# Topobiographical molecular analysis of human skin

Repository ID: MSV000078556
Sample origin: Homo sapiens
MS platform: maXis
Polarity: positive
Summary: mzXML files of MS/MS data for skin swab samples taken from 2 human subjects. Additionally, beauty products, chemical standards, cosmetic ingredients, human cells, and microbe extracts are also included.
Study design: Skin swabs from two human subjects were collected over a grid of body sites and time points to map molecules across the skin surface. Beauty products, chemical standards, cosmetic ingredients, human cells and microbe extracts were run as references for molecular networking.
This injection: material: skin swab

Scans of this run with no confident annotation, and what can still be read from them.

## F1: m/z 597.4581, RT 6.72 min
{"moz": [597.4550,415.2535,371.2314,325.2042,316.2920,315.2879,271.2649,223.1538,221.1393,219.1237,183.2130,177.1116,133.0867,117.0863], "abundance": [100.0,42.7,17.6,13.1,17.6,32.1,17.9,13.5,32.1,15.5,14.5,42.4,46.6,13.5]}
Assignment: Peaks explained: 415.2535 C18H39O10+, 177.1116 C8H17O4+, 133.0867 C6H13O3+. Likely formula C31H64O10 ([M+H]+, ion C31H65O10+). Likely class: Organooxygen compounds.
Ranked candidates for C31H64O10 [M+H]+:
CCCCCCCCCCCCCOCCOCCOCCOCCOCCOCCOCCOCCOCCO (0.15)
CC(C)CCCCCCCCCCOCCOCCOCCOCCOCCOCCOCCOCCOCCO (0.05)
none of these (0.80)

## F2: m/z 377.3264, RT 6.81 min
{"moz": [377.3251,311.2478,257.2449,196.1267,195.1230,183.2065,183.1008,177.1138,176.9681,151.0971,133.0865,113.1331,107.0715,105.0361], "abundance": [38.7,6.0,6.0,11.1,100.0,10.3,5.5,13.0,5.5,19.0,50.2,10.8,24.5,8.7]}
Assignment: [M+H]+ of C21H44O5; a weak lead is 2-[2-[2-(2-tridecoxyethoxy)ethoxy]ethoxy]ethanol, CCCCCCCCCCCCCOCCOCCOCCOCCO or something close to it. Likely class: Organooxygen compounds.
Ranked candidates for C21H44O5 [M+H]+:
2-[2-[2-(2-tridecoxyethoxy)ethoxy]ethoxy]ethanol, CCCCCCCCCCCCCOCCOCCOCCOCCO (0.51)
none of these (0.49)

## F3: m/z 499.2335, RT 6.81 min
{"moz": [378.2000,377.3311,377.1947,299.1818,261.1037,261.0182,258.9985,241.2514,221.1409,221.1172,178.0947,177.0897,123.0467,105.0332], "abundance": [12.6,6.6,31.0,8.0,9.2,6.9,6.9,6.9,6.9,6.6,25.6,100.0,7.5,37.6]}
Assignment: Best ion formula, uncertain: C28H35O8+.

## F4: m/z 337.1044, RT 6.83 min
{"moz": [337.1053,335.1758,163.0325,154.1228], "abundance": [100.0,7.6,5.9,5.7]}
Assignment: Best ion formula, uncertain: C20H17O5+. May be an in-source fragment.

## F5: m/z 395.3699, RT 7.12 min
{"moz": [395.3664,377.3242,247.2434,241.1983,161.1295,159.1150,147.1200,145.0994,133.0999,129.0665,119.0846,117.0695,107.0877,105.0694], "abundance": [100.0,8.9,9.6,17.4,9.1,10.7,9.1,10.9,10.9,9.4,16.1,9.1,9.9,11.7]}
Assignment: The ion is C29H47+. A better scan would help confirm this.

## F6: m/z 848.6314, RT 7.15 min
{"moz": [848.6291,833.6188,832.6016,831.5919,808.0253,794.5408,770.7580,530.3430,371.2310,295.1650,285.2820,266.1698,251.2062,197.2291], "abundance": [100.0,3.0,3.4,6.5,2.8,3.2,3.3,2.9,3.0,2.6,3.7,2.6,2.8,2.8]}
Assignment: The ion is C42H90NO15+. A better scan would help confirm this.

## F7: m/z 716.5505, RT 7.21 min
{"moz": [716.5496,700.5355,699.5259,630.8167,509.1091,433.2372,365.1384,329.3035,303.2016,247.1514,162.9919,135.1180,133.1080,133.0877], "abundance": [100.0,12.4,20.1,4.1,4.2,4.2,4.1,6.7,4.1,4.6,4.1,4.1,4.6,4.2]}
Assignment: Losses from the precursor: NH3 to 699.5259. Best ion formula, uncertain: C36H78NO12+. A better scan would help confirm this.

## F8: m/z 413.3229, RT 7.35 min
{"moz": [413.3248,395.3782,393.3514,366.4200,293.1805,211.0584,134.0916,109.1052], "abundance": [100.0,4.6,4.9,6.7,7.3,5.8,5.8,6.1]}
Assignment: Best ion formula, uncertain: C22H46NaO5+. Another ion of the same compound would help confirm this.

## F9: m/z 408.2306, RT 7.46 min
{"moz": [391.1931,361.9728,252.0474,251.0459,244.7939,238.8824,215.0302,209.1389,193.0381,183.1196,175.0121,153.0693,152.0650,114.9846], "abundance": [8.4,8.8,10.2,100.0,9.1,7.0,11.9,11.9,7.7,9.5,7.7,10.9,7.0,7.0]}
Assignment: Fragments: 251.0459 C12H12O4P+, 153.0693 C12H9+. [M+NH4]+ of C22H31O4P; best candidate, uncertain: Isodecyl diphenyl phosphate, CC(C)CCCCCCCOP(=O)(Oc1ccccc1)Oc1ccccc1.
Ranked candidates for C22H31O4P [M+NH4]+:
Isodecyl diphenyl phosphate, CC(C)CCCCCCCOP(=O)(Oc1ccccc1)Oc1ccccc1 (0.57)
none of these (0.43)

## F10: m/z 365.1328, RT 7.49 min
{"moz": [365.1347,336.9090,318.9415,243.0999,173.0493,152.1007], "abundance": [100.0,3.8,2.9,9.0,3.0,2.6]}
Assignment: Best ion formula, uncertain: C20H22NaO5+. Another ion of the same compound would help confirm this.

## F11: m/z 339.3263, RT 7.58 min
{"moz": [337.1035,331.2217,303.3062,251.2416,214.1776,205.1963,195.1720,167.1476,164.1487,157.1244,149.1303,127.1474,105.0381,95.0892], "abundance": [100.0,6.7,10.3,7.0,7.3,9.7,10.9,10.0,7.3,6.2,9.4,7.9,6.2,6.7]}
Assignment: Losses from the precursor: 2 H2O to 303.3062. Fragment formulas: 303.3062 C22H39+, 195.1720 C13H23O+, 149.1303 C11H17+, 127.1474 C9H19+. Best ion formula, uncertain: C22H43O2+.

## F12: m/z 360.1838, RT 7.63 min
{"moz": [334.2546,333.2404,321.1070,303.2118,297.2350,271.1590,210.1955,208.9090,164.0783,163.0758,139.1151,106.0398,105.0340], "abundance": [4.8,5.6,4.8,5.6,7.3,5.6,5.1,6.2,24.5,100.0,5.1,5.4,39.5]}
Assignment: Assigned ions: 163.0758 C10H11O2+, 105.0340 C7H5O+. [M+NH4]+ of C20H22O5; probably Di(propylene glycol) dibenzoate, CC(COCC(C)OC(=O)c1ccccc1)OC(=O)c1ccccc1 or a near isomer. Likely class: Benzene and substituted derivatives.
Ranked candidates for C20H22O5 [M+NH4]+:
Di(propylene glycol) dibenzoate, CC(COCC(C)OC(=O)c1ccccc1)OC(=O)c1ccccc1 (0.34)
2-(2-benzoyloxypropoxy)propyl benzoate, CC(COC(=O)c1ccccc1)OCC(C)OC(=O)c1ccccc1 (0.14)
2-(1-benzoyloxypropan-2-yloxy)propyl benzoate, CC(COC(=O)c1ccccc1)OC(C)COC(=O)c1ccccc1 (0.06)
3-(3-benzoyloxypropoxy)propyl benzoate, O=C(OCCCOCCCOC(=O)c1ccccc1)c1ccccc1 (0.04)
none of these (0.42)

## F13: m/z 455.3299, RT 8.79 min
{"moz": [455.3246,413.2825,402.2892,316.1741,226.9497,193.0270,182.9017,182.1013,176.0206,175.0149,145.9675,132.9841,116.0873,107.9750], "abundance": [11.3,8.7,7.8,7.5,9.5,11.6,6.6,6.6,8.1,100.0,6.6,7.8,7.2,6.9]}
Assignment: Best ion formula, uncertain: C26H48O4P+. A better scan would help confirm this.
Ranked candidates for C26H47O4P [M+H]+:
bis(8-methylnonyl) phenyl phosphate, CC(C)CCCCCCCOP(=O)(OCCCCCCCC(C)C)Oc1ccccc1 (0.11)
didecyl phenyl phosphate, CCCCCCCCCCOP(=O)(OCCCCCCCCCC)Oc1ccccc1 (0.06)
none of these (0.83)

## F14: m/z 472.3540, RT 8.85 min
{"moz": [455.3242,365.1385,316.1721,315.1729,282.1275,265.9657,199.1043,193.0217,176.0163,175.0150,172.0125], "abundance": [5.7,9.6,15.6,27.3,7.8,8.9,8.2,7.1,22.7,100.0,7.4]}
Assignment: Peaks explained: 455.3242 C26H48O4P+, 315.1729 C16H28O4P+. Best ion formula, uncertain: C26H51NO4P+.
Ranked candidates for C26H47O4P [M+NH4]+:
bis(8-methylnonyl) phenyl phosphate, CC(C)CCCCCCCOP(=O)(OCCCCCCCC(C)C)Oc1ccccc1 (0.38)
none of these (0.62)

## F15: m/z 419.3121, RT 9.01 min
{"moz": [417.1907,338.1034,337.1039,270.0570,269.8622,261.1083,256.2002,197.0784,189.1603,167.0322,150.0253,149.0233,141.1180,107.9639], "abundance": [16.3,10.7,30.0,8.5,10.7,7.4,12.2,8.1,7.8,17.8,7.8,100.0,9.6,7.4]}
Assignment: Likely formula C26H42O4 ([M+H]+, ion C26H43O4+). A better scan would help confirm this.
Ranked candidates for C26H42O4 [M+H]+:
Diisononyl phthalate, CC(C)CCCCCCOC(=O)c1ccccc1C(=O)OCCCCCCC(C)C (0.30)
Octyl decyl phthalate, CCCCCCCCCCOC(=O)c1ccccc1C(=O)OCCCCCCCC (0.03)
Dinonyl phthalate, CCCCCCCCCOC(=O)c1ccccc1C(=O)OCCCCCCCCC (0.03)
none of these (0.64)

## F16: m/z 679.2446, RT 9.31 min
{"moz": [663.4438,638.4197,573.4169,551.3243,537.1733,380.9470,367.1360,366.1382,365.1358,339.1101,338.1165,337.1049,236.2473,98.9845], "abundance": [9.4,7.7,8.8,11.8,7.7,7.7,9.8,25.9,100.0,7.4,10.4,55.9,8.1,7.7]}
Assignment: Best ion formula, uncertain: C35H35N8O5S+.
Ranked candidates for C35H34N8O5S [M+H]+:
[C-]#[N+]C(=Cc1cc2c(s1)-c1ccc(N(C)CCOC(=O)NCc3ccc(COc4nc(N)nc5nc[nH]c45)cc3)cc1C2(C)C)C(=O)OC (0.34)
COC(=O)C(C#N)=Cc1cc2c(s1)-c1ccc(N(C)CCOC(=O)NCc3ccc(COc4nc(N)nc5nc[nH]c45)cc3)cc1C2(C)C (0.07)
none of these (0.59)

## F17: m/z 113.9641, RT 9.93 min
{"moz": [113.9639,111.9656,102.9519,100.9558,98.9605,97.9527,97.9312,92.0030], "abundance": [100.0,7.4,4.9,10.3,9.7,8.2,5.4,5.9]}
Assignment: Reads as inorganic or metal-containing ion.

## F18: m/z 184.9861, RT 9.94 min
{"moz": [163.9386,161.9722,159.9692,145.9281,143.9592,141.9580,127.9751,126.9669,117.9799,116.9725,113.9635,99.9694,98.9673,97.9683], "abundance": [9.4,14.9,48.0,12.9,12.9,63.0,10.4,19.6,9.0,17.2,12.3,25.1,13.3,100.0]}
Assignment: Reads as inorganic or metal-containing ion. A better scan would help confirm this.

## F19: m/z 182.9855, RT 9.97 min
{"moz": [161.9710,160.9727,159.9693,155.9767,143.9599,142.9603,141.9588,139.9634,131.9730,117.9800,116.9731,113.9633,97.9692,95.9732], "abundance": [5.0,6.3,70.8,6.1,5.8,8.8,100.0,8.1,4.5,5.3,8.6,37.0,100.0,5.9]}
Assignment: Reads as inorganic or metal-containing ion.
